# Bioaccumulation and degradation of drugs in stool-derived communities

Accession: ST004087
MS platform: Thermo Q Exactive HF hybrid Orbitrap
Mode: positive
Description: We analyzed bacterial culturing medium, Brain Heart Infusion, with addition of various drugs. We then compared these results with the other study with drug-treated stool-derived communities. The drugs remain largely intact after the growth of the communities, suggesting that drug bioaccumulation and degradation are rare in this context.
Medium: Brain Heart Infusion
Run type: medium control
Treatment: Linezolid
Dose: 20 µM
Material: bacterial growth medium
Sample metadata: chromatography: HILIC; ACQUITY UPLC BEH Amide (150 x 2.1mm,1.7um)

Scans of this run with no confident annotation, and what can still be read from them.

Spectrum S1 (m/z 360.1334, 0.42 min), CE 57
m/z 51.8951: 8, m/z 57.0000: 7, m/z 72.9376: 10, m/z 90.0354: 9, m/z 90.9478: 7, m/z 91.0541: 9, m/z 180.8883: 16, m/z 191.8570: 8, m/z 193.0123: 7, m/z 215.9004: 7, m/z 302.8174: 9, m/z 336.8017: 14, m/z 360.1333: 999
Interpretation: Ion formula C16H20FN3NaO4+; adduct and structure open. Another ion of the same compound would help confirm this.

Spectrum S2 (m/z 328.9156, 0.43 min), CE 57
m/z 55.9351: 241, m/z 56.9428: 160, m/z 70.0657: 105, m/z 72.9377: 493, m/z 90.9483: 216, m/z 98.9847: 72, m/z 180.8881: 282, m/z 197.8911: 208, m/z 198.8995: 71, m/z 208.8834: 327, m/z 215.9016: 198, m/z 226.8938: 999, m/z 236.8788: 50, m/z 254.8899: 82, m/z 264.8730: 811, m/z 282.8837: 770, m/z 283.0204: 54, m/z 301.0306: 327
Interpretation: Reads as inorganic or metal-containing ion. Estimated probability 0.80.

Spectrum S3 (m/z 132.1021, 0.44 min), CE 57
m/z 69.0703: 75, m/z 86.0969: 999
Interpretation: Likely formula C6H13NO2 ([M+H]+, ion C6H14NO2+). Likely class: Carboxylic acids and derivatives. Estimated probability 0.82.
Possible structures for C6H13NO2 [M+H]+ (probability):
- Norleucine, CCCCC(N)C(=O)O 30%
- Leucine, CC(C)CC(N)C(=O)O 10%
- none of these 60%
Assigned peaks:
- 86.0969: C5H12N+ (CH2O2 lost)
- 69.0703: C5H9+ (CH5NO2 lost)

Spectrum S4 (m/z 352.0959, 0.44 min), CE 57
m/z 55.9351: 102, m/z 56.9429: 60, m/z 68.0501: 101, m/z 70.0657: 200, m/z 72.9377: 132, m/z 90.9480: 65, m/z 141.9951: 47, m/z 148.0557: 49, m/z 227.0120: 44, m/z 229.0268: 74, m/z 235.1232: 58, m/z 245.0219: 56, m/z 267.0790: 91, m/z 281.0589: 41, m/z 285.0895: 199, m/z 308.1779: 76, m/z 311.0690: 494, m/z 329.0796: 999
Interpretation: Probably not a sample metabolite as such: iron adduct ion, FeC14H22N3O4+. Estimated probability 0.87.

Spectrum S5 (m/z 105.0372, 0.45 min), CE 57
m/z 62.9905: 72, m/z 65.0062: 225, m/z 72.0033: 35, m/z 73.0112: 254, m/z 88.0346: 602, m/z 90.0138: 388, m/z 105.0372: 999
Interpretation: Likely formula C4H8OS ([M+H]+, ion C4H9OS+). Estimated probability 0.90.
Assigned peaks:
- 105.0372: precursor
- 73.0112: C3H5S+ (CH4O lost)
- 65.0062: CH5OS+ (C3H4 lost)
- 62.9905: CH3OS+ (C3H6 lost)

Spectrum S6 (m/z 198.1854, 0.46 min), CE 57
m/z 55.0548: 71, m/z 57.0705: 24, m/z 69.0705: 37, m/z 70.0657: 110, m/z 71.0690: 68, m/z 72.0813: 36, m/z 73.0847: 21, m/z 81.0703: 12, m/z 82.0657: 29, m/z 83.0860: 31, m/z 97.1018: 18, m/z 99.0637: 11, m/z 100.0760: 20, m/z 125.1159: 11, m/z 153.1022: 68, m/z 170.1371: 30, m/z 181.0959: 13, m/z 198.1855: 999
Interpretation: Tentatively Azacyclotridecan-2-one, O=C1CCCCCCCCCCCN1 (C12H23NO, [M+H]+). Estimated probability 0.60.
Possible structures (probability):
- Azacyclotridecan-2-one, O=C1CCCCCCCCCCCN1 as [M+H]+ 60%
- 5-aminododecanoic acid, CCCCCCCC(N)CCCC(=O)O as [M+H-H2O]+ 3%
- none of these 37%
Assigned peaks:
- 198.1855: precursor
- 100.0760: C5H10NO+ (C7H14 lost)
- 97.1018: C7H13+
- 83.0860: C6H11+
- 82.0657: C5H8N+
- 81.0703: C6H9+
- 72.0813: C4H10N+
- 70.0657: C4H8N+
- 69.0705: C5H9+
- 57.0705: C4H9+
- 55.0548: C4H7+

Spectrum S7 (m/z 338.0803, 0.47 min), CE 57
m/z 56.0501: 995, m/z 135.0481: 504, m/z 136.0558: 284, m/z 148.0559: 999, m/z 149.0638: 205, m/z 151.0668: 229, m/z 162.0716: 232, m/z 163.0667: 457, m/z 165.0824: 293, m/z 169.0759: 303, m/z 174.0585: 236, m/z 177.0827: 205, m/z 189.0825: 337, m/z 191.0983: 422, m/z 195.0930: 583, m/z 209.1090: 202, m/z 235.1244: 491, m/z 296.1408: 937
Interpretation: Probably not a sample metabolite as such: iron adduct ion, FeC13H20N3O4+. This scan alone may not settle the call. Estimated probability 0.76. The spectrum may be mixed.

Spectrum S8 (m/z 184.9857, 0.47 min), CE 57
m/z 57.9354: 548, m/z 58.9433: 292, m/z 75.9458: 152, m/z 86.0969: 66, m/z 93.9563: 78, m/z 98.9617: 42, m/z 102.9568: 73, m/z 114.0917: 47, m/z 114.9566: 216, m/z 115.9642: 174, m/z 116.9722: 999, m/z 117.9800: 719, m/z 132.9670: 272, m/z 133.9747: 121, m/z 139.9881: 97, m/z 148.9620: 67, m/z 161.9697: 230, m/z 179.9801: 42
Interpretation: Reads as inorganic or metal-containing ion. Estimated probability 0.80.

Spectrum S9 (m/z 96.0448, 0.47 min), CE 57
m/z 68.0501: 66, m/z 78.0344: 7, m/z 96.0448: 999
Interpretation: Tentatively 3-hydroxypyridine, Oc1cccnc1 (C5H5NO, [M+H]+). Estimated probability 0.52.
Possible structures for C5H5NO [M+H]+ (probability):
- 3-hydroxypyridine, Oc1cccnc1 52%
- 4-Pyridinol, O=c1cc[nH]cc1 10%
- none of these 38%
Assigned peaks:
- 96.0448: precursor
- 78.0344: C5H4N+ (H2O lost)
- 68.0501: C4H6N+ (CO lost)

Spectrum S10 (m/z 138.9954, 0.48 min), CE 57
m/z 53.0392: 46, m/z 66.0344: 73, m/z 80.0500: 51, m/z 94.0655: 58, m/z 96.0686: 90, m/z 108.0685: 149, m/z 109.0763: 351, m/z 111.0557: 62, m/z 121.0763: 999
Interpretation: No confident match or formula. The spectrum may be mixed.

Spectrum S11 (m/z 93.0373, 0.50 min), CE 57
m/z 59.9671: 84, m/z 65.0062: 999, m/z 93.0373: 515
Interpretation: Tentatively 1-methylsulfinylethane, CCS(C)=O (C3H8OS, [M+H]+). Estimated probability 0.51.
Possible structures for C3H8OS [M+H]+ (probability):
- 1-methylsulfinylethane, CCS(C)=O 51%
- none of these 49%
Assigned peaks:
- 93.0373: precursor
- 65.0062: CH5OS+ (C2H4 lost)

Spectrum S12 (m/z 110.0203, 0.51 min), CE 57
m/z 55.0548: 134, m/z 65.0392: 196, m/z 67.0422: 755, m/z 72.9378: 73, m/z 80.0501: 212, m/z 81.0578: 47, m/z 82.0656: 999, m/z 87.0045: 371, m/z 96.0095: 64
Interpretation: Probably not a sample metabolite as such: magnesium adduct ion, MgC2H4N3O+. This scan alone may not settle the call. Estimated probability 0.90. The spectrum may be mixed.

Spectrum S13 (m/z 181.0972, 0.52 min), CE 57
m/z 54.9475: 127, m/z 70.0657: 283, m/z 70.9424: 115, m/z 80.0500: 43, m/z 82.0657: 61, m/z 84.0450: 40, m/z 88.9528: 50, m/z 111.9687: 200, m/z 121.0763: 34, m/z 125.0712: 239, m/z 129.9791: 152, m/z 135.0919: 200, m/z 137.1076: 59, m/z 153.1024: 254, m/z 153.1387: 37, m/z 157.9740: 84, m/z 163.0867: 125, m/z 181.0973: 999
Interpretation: Ion formula probably C9H13N2O2+. Estimated probability 0.88. The spectrum may be mixed.
Assigned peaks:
- 181.0973: precursor
- 163.0867: C9H11N2O+ (H2O lost)
- 153.1024: C8H13N2O+ (CO lost)
- 137.1076: C8H13N2+ (CO2 lost)
- 135.0919: C8H11N2+ (CH2O2 lost)
- 125.0712: C6H9N2O+ (C3H4O lost)
- 121.0763: C7H9N2+ (C2H4O2 lost)
- 84.0450: C4H6NO+ (C5H7NO lost)
- 82.0657: C5H8N+ (C4H5NO2 lost)
- 80.0500: C5H6N+
- 70.0657: C4H8N+

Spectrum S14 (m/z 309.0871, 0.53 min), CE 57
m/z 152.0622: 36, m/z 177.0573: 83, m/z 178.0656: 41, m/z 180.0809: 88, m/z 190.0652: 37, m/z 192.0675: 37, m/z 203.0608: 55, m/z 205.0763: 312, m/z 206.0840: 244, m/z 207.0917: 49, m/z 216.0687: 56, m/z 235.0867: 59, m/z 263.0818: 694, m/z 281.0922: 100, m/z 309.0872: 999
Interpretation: Tentatively Flazin, O=C(O)c1cc2c([nH]c3ccccc32)c(-c2ccc(CO)o2)n1 (C17H12N2O4, [M+H]+). Estimated probability 0.52.
Possible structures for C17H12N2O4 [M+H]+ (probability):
- Flazin, O=C(O)c1cc2c([nH]c3ccccc32)c(-c2ccc(CO)o2)n1 52%
- O=C1c2ncccc2-c2[nH]c(=O)c3cc(CO)c(CO)cc3c21 3%
- none of these 45%
Assigned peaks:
- 309.0872: precursor
- 281.0922: C16H13N2O3+ (CO lost)
- 263.0818: C16H11N2O2+ (CH2O2 lost)
- 235.0867: C15H11N2O+ (C2H2O3 lost)
- 207.0917: C14H11N2+
- 206.0840: C14H10N2+•
- 205.0763: C14H9N2+
- 190.0652: C14H8N+
- 180.0809: C13H10N+
- 178.0656: C13H8N+
- 177.0573: C13H7N+•

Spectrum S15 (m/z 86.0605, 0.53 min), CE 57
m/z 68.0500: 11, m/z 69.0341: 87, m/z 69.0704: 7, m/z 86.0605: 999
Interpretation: Tentatively 2-Pyrrolidinone, OC1=NCCC1 or a related isomer (C4H7NO, [M+H]+). Estimated probability 0.67.
Possible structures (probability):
- 2-Pyrrolidinone, OC1=NCCC1 as [M+H]+ 44%
- gamma-Aminobutyric acid, NCCCC(=O)O as [M+H-H2O]+ 5%
- none of these 51%
Assigned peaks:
- 86.0605: precursor
- 69.0341: C4H5O+ (NH3 lost)
- 68.0500: C4H6N+ (H2O lost)

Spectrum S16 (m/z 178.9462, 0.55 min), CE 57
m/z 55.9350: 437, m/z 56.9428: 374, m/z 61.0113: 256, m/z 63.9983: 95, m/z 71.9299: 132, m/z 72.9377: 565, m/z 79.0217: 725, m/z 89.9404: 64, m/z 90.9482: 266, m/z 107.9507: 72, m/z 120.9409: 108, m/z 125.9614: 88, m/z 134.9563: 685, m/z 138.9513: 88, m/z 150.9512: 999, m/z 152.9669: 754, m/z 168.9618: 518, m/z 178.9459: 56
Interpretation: Reads as inorganic or metal-containing ion. Estimated probability 0.80.

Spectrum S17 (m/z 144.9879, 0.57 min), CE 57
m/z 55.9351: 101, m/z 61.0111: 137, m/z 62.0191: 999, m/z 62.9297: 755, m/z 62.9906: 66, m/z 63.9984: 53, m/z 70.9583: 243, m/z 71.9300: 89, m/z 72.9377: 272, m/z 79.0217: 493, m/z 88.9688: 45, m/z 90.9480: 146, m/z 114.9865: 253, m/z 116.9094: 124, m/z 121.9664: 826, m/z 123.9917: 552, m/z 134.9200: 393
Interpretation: Reads as inorganic or metal-containing ion. Estimated probability 0.80.

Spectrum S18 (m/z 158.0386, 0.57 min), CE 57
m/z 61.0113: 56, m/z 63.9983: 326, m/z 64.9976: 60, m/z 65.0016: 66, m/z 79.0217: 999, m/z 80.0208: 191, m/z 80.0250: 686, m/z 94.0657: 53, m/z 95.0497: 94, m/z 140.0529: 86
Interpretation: Ion formula C4H13O2S2+; adduct and structure open. What was isolated is the M+1 isotope of that ion. Estimated probability 0.96.

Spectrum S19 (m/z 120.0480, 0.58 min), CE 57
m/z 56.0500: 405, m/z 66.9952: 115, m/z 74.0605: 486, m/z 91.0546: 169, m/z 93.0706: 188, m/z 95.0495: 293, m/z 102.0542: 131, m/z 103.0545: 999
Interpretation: Ion formula probably C4H10NOS+. Another ion of the same compound would help confirm this.

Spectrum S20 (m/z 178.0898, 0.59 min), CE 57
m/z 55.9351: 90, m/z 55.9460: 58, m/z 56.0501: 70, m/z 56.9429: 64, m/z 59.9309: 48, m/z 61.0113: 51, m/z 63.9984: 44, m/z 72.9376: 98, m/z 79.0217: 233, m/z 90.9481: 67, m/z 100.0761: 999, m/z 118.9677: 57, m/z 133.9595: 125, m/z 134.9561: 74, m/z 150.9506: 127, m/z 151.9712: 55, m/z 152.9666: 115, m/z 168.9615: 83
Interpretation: Likely formula C7H15NO2S ([M+H]+, ion C7H16NO2S+). This scan alone may not settle the call. Estimated probability 0.91.
Assigned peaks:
- 100.0761: C5H10NO+ (C2H6OS lost)
- 79.0217: C2H7OS+ (C5H9NO lost)
- 61.0113: C2H5S+
- 56.0501: C3H6N+

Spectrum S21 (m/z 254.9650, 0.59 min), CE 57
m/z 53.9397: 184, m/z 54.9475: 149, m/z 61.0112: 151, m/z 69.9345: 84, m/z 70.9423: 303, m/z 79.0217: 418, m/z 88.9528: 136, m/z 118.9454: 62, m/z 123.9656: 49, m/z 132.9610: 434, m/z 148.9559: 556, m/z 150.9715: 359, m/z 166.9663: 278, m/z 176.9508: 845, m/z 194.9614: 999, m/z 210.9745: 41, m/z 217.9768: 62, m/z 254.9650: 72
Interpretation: Reads as inorganic or metal-containing ion. Estimated probability 0.80.

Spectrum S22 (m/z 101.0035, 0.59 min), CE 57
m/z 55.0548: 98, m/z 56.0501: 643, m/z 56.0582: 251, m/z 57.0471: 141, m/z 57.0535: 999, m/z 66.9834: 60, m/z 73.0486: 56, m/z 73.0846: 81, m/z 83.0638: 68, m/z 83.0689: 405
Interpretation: Ion formula probably C2H6NaOS+. Another ion of the same compound would help confirm this.

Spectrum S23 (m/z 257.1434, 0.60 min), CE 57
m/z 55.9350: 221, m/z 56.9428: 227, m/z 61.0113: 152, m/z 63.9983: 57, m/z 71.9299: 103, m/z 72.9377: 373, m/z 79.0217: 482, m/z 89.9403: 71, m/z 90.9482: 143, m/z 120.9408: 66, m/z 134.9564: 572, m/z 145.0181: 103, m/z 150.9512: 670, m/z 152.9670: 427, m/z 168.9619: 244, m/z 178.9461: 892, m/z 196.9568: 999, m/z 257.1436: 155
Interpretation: Reads as inorganic or metal-containing ion. Estimated probability 0.80. The spectrum may be mixed.

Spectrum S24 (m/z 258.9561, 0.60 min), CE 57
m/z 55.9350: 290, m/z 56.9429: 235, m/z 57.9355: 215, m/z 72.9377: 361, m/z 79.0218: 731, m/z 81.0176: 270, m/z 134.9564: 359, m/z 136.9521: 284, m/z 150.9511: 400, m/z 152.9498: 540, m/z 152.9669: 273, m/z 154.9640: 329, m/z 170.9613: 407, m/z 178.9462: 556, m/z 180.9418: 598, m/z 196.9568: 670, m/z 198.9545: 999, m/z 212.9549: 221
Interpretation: Reads as inorganic or metal-containing ion. Estimated probability 0.80.

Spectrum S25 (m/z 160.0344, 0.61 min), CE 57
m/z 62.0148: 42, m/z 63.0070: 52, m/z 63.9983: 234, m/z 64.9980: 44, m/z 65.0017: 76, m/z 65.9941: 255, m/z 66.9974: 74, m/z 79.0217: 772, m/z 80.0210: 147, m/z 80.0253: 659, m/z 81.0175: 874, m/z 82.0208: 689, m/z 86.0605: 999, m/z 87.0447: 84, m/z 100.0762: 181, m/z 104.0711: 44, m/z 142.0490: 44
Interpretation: Unassigned.
